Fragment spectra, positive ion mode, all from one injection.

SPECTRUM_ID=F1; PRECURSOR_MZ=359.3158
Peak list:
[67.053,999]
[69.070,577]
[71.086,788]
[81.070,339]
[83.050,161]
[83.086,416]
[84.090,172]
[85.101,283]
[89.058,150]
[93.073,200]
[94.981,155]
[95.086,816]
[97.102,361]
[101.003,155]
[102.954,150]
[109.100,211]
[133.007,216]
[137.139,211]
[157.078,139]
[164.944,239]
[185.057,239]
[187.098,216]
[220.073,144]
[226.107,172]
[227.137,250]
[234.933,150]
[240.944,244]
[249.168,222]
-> The ion is C21H43O4+. Observed at 230 s.

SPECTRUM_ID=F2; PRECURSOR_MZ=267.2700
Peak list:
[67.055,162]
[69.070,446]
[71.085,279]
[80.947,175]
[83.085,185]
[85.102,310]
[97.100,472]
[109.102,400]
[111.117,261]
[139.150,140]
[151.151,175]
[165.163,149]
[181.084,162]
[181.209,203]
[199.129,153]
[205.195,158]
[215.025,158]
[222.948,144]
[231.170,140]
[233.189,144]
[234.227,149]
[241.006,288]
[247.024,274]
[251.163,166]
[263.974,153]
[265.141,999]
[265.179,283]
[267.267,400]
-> Ion formula probably C18H35O+. This scan alone may not settle the call. Some main peaks are unassigned, so the spectrum may be mixed. Observed at 231 s.

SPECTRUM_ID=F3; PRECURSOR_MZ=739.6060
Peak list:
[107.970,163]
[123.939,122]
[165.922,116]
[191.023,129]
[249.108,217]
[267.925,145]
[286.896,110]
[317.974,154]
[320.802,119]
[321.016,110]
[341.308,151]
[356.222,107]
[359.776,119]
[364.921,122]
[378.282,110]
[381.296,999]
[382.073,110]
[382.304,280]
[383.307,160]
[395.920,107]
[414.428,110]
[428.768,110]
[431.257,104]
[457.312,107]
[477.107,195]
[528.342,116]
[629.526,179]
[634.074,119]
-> Ion formula probably C42H84NaO8+. This scan alone may not settle the call. Observed at 253 s.

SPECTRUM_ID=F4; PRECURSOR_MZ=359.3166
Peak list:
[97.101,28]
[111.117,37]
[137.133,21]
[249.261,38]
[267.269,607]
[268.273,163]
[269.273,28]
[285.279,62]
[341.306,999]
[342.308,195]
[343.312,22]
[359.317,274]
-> Probably MG 18:0, C21H42O4, as [M+H]+. Observed at 254 s.
Assigned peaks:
  267.269 C18H35O+
  285.279 C18H37O2+
  341.306 C21H41O3+
  359.317 C21H43O4+ precursor

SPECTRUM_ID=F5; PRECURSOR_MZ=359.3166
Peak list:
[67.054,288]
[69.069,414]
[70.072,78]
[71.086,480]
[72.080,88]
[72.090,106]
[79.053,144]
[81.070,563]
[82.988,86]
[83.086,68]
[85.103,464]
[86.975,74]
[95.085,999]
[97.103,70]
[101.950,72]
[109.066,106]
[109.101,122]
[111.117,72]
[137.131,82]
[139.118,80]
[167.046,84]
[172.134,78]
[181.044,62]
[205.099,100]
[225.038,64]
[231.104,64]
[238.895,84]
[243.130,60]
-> The ion is C21H43O4+. Observed at 254 s.
Assigned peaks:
  67.054 C5H7+
  69.069 C5H9+
  71.086 C5H11+
  81.070 C6H9+
  83.086 C6H11+
  95.085 C7H11+
  109.101 C8H13+
  111.117 C8H15+

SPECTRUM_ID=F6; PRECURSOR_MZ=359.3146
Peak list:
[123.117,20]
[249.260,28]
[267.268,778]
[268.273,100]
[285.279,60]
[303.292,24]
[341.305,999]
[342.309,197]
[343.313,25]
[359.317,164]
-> Probably MG 18:0, C21H42O4, as [M+H]+. Observed at 256 s.
Assigned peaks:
  267.268 C18H35O+
  285.279 C18H37O2+
  341.305 C21H41O3+
  359.317 C21H43O4+ precursor

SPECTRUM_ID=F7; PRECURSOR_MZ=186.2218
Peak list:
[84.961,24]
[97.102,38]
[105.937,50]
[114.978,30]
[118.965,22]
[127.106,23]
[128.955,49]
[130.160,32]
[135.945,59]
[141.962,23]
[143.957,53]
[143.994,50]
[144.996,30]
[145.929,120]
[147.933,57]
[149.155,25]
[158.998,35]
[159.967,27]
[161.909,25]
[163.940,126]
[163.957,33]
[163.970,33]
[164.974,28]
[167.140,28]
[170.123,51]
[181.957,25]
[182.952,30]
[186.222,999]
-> Ion formula probably C12H28N+. Observed at 260 s.

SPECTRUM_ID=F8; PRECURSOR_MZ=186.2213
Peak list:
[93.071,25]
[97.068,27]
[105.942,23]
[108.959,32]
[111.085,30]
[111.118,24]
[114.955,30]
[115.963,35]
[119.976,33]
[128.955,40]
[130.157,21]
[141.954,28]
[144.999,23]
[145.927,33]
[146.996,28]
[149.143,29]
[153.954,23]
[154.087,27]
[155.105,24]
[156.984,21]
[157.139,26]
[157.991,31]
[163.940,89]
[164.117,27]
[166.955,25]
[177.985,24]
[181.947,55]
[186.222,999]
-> Ion formula probably C12H28N+. Observed at 265 s.

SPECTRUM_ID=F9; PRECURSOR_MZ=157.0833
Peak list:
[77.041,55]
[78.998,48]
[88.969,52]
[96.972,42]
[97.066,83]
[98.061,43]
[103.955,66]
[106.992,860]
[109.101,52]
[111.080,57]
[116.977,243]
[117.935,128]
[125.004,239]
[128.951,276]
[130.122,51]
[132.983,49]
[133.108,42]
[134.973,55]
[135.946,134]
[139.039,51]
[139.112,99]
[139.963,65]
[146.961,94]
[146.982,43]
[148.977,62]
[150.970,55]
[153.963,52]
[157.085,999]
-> Ion formula probably C6H14NaO3+. The call may need more than this one scan. Some main peaks are unassigned, so the spectrum may be mixed. Observed at 275 s.

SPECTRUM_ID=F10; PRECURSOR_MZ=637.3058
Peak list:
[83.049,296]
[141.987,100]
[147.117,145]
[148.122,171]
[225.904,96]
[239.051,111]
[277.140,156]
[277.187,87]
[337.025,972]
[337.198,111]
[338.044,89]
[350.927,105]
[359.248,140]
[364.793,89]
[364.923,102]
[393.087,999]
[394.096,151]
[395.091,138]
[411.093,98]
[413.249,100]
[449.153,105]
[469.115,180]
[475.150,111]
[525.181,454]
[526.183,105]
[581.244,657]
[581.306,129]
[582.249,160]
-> Ion formula probably C23H46N6NaO13+. Observed at 276 s.

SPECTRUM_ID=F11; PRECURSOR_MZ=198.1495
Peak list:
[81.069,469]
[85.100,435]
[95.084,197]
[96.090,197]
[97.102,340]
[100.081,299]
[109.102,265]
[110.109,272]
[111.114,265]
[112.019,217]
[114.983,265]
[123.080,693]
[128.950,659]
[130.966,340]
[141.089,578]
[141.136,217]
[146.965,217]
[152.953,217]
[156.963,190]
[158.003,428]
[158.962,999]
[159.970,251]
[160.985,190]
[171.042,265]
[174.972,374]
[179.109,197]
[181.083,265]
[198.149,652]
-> Ion formula probably C11H20NO2+. Some main peaks are unassigned, so the spectrum may be mixed. Observed at 312 s.

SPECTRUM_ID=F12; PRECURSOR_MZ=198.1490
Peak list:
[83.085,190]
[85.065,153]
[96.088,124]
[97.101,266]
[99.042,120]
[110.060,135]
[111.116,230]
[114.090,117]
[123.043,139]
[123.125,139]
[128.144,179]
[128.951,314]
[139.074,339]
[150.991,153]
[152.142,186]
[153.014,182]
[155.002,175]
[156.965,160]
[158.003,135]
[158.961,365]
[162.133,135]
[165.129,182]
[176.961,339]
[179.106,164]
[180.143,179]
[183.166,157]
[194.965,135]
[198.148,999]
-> Ion formula probably C11H20NO2+. Observed at 318 s.

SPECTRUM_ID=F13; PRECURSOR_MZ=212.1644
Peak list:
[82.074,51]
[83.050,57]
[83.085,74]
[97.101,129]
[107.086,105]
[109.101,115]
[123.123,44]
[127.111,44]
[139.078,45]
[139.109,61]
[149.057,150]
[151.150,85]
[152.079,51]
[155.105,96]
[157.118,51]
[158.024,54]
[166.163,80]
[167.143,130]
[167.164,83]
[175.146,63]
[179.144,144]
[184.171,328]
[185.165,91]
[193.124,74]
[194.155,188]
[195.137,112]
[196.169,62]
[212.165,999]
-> Ion formula probably C12H22NO2+. Observed at 374 s.

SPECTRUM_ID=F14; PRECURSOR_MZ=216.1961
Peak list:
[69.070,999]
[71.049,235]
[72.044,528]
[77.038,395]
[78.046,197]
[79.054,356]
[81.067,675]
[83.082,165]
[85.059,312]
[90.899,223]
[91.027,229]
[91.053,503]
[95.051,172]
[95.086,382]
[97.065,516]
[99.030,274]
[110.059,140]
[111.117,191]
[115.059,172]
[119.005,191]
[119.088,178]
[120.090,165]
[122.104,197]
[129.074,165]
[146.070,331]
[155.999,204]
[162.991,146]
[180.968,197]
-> Ion formula probably C12H26NO2+. Observed at 383 s.

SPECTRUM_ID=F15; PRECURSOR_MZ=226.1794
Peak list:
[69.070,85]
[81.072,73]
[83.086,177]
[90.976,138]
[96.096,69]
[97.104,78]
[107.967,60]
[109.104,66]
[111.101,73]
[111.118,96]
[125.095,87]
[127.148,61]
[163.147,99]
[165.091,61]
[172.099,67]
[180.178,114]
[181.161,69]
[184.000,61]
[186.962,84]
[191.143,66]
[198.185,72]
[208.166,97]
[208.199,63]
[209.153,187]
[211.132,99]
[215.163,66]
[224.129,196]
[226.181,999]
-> Ion formula probably C13H24NO2+. Observed at 391 s.

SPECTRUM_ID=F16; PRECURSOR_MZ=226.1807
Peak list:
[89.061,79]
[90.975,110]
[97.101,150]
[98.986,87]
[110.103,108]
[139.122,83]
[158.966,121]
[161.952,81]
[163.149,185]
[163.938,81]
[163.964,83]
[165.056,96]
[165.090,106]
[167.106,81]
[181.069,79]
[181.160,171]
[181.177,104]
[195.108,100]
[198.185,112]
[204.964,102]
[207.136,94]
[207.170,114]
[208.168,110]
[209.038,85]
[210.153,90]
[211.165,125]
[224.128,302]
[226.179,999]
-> Ion formula probably C13H24NO2+. This scan alone may not settle the call. Observed at 393 s.

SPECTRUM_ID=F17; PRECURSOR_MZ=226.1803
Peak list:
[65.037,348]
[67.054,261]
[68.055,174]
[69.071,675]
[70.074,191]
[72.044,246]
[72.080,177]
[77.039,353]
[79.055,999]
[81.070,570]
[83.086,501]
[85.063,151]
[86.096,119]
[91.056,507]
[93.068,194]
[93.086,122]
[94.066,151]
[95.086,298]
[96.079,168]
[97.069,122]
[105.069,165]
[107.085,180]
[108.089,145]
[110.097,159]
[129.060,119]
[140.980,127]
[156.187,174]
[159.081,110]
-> Ion formula probably C13H24NO2+. Observed at 420 s.
Assigned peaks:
  67.054 C5H7+
  69.071 C5H9+
  77.039 C6H5+
  79.055 C6H7+
  81.070 C6H9+
  83.086 C6H11+
  95.086 C7H11+
  107.085 C8H11+

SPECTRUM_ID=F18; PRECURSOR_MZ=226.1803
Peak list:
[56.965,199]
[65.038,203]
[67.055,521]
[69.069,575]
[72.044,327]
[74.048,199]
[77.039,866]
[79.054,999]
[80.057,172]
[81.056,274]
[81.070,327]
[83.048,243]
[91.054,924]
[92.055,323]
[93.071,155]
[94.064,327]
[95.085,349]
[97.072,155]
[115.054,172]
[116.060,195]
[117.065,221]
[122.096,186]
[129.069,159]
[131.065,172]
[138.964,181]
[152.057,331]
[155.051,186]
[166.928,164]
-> Ion formula probably C13H24NO2+. Observed at 420 s.
Assigned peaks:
  67.055 C5H7+
  69.069 C5H9+
  77.039 C6H5+
  79.054 C6H7+
  81.070 C6H9+
  91.054 C7H7+
  93.071 C7H9+
  95.085 C7H11+
  115.054 C9H7+

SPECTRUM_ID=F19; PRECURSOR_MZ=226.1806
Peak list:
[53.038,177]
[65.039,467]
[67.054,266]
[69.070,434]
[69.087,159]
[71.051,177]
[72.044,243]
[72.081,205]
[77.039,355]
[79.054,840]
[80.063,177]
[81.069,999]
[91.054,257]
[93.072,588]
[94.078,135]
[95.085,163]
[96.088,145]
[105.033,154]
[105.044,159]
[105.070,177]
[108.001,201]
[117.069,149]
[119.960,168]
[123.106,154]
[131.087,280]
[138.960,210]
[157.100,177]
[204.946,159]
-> Ion formula probably C13H24NO2+. This scan alone may not settle the call. Observed at 424 s.
Assigned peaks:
  53.038 C4H5+
  65.039 C5H5+
  67.054 C5H7+
  69.070 C5H9+
  72.044 C3H6NO+
  72.081 C4H10N+
  77.039 C6H5+
  79.054 C6H7+
  81.069 C6H9+
  91.054 C7H7+
  95.085 C7H11+
  105.033 C7H5O+
  105.070 C8H9+
  117.069 C9H9+

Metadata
MS platform: impact
Sample: run type: blank; method: RP UPLC C18, Bruker impact II qTOF
Study: qTOF data for P. camemberti grown with E. coli or P. psychrophila
